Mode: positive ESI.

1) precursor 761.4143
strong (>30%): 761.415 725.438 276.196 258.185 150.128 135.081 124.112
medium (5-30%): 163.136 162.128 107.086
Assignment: Small ions: 162.128 C11H16N+, 150.128 C10H16N+, 135.081 C9H11O+, 124.112 C8H14N+, 107.086 C8H11+. Formula: undetermined. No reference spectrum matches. tR 497 s.

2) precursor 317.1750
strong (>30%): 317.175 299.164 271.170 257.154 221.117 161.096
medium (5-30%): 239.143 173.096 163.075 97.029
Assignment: C19H25O4+; most likely C19H24O4 as [M+H]+. No structure assigned. (p = 0.73). tR 499 s.
Peaks:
  317.175 precursor
  299.164 C19H23O3+ loss of H2O
  271.170 C18H23O2+ loss of CH2O2
  257.154 C17H21O2+ loss of C2H4O2
  239.143 C17H19O+ loss of C2H6O3
  221.117 C13H17O3+ loss of C6H8O
  173.096 C12H13O+
  163.075 C10H11O2+
  161.096 C11H13O+
  97.029 C5H5O2+

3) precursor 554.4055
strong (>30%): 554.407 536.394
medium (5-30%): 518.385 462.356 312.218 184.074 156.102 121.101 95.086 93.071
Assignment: Neutral losses: 2 H2O to 518.385. Small ions: 156.102 C8H14NO2+, 121.101 C9H13+, 95.086 C7H11+, 93.071 C7H9+. Formula: undetermined. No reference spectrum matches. tR 499 s.

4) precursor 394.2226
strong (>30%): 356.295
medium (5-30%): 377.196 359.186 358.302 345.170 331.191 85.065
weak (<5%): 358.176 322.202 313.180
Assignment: C21H32NO6+; most likely C21H28O6 as [M+NH4]+. No structure assigned. Much of the strong signal is not assigned to this ion. tR 509 s.

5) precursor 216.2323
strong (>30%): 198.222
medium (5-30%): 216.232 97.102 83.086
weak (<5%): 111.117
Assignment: Tentatively the lipid SPB 13:0;O (C13H29NO, [M+H]+). (p = 0.59). tR 512 s.
Peaks:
  216.232 precursor
  198.222 C13H28N+ loss of H2O
  97.102 C7H13+
  83.086 C6H11+

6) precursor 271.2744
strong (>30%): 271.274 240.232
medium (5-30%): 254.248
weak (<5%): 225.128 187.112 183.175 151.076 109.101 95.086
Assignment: [M+H]+ of C16H34N2O; a weak lead is N-[3-(methylamino)propyl]dodecanamide, CCCCCCCCCCCC(=O)NCCCNC or something close to it. (p = 0.65). tR 514 s.
Possible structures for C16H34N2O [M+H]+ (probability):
  N-[3-(methylamino)propyl]dodecanamide, CCCCCCCCCCCC(=O)NCCCNC, p=65%
  none of these, p=35%
Peaks:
  271.274 precursor
  254.248 C16H32NO+ loss of NH3
  240.232 C15H30NO+ loss of CH5N

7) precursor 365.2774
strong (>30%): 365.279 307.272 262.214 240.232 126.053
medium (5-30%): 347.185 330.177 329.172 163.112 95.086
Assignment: Likely Lauramidopropyl betaine, CCCCCCCCCCCC(=O)NCCC[N+](C)(C)CC(=O)[O-] or a close isomer (C19H38N2O3, [M+Na]+). (p = 0.85). tR 515 s.
Possible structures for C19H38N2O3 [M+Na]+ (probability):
  Lauramidopropyl betaine, CCCCCCCCCCCC(=O)NCCC[N+](C)(C)CC(=O)[O-], p=85%
  none of these, p=15%
Peaks:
  365.279 precursor
  307.272 C17H36N2NaO+ loss of C2H2O2
  262.214 C15H29NNaO+
  240.232 C15H30NO+
  163.112 C11H15O+
  126.053 C4H9NNaO2+
  95.086 C7H11+

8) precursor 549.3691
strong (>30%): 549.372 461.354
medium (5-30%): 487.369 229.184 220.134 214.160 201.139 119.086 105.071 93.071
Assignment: Small ions: 119.086 C9H11+, 105.071 C8H9+, 93.071 C7H9+. Formula: undetermined. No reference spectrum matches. tR 517 s.

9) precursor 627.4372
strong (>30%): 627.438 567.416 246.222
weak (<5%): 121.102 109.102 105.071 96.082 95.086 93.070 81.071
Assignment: Candidate ion formulas, none certain: C37H59N2O6+, score 0.62. Under C37H59N2O6+: peaks explained: 567.416 C35H55N2O4+, 246.222 C17H28N+, 121.102 C9H13+, 109.102 C8H13+, 105.071 C8H9+, 96.082 C6H10N+, 95.086 C7H11+, 93.070 C7H9+, 81.071 C6H9+. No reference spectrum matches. tR 519 s.

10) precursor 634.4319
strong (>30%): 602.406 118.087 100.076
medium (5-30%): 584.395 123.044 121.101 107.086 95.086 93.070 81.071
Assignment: C36H60NO8+; most likely C36H59NO8 as [M+H]+. No structure assigned. (p = 0.79). tR 520 s.
Peaks:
  602.406 C35H56NO7+ loss of CH4O
  584.395 C35H54NO6+ loss of CH6O2
  123.044 C7H7O2+
  121.101 C9H13+
  118.087 C5H12NO2+
  107.086 C8H11+
  100.076 C5H10NO+
  95.086 C7H11+
  93.070 C7H9+
  81.071 C6H9+

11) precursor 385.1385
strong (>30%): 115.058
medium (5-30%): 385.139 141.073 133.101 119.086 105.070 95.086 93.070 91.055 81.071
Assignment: Small ions: 133.101 C10H13+, 119.086 C9H11+, 105.070 C8H9+, 95.086 C7H11+, 93.070 C7H9+, 91.055 C7H7+, 81.071 C6H9+. Candidate ion formulas, none certain: C23H26ClOS+, score 0.17. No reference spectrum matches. tR 520 s.

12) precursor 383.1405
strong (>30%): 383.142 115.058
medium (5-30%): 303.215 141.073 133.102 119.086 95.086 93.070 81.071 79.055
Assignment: Small ions: 133.102 C10H13+, 119.086 C9H11+, 95.086 C7H11+, 93.070 C7H9+, 81.071 C6H9+. Formula: undetermined. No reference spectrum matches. tR 520 s.

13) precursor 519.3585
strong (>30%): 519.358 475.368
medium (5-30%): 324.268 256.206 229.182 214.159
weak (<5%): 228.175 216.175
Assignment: C33H47N2O3+; most likely C33H46N2O3 as [M+H]+. No structure assigned. tR 524 s.

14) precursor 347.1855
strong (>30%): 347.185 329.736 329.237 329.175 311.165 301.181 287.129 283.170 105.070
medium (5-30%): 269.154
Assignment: The ion is C20H27O5+. (p = 1.00). tR 527 s.
Peaks:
  347.185 precursor
  329.175 C20H25O4+ loss of H2O
  311.165 C20H23O3+ loss of 2 H2O
  301.181 C19H25O3+ loss of CH2O2
  287.129 C17H19O4+ loss of C3H8O
  283.170 C19H23O2+ loss of CH2O2 + H2O
  269.154 C18H21O2+ loss of C2H6O3
  105.070 C8H9+

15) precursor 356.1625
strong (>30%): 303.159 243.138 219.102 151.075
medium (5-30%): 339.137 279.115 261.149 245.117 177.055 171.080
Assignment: Tentative composition C18H27ClNO4+. (p = 0.76). tR 528 s.
Peaks:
  339.137 C18H24ClO4+ loss of NH3
  279.115 C16H20ClO2+ loss of C2H7NO2
  261.149 C16H21O3+ loss of C2H6ClNO
  245.117 C15H17O3+
  243.138 C16H19O2+
  219.102 C13H15O3+
  177.055 C10H9O3+
  171.080 C12H11O+
  151.075 C9H11O2+

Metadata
Source given for the study: environmental samples
Mass spectrometer: Q Exactive
Preparation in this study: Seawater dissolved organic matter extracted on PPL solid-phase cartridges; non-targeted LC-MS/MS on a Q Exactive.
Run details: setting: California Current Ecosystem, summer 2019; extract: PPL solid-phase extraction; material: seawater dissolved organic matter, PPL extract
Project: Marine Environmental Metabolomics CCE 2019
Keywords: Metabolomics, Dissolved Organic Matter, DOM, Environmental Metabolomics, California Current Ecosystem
